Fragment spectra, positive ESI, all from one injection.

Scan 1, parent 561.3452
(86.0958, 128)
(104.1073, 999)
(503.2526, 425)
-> Low-mass fragments fit 104.1073 C5H14NO+, 86.0958 C5H12N+. Possible markers: 104.1073 (choline). RT = 4.1 min

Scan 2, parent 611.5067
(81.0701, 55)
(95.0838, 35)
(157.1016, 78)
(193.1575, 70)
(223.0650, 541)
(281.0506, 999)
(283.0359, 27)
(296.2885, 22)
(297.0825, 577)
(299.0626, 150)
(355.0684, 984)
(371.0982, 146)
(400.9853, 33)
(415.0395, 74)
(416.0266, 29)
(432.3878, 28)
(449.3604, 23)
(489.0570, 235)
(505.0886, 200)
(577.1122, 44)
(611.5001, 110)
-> Low-mass fragments fit 157.1016 C12H13+, 81.0701 C6H9+. RT = 5.5 min

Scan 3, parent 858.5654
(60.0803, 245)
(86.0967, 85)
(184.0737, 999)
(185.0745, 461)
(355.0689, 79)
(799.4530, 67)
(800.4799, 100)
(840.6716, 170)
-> Low-mass fragments fit 86.0967 C5H12N+, 60.0803 C3H10N+. RT = 6.0 min

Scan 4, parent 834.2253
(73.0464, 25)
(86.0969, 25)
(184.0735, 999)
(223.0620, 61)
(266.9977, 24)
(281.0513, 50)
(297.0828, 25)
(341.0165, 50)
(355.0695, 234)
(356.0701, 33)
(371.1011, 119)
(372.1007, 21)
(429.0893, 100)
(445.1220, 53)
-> Reads as siloxane background ion. A better scan would help confirm this. RT = 6.3 min

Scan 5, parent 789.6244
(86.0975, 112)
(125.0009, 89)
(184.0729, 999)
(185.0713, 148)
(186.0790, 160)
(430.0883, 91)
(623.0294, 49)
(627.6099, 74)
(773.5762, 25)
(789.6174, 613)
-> Likely the lipid PC 36:1 (C44H86NO8P, [M+H]+). The selected precursor is its M+1 isotope peak. RT = 7.0 min

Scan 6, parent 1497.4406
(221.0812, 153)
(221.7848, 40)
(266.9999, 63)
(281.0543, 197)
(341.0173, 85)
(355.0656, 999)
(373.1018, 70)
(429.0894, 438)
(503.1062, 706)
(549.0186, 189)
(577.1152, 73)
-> Reads as siloxane background ion. RT = 7.8 min

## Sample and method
Acquired on: 6560 Q-TOF LC/MS
Study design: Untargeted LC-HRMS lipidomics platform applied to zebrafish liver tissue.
Run type: pooled QC
Project: Lipidomics of zebrafish liver tissues
Tags: lipidomics
Repository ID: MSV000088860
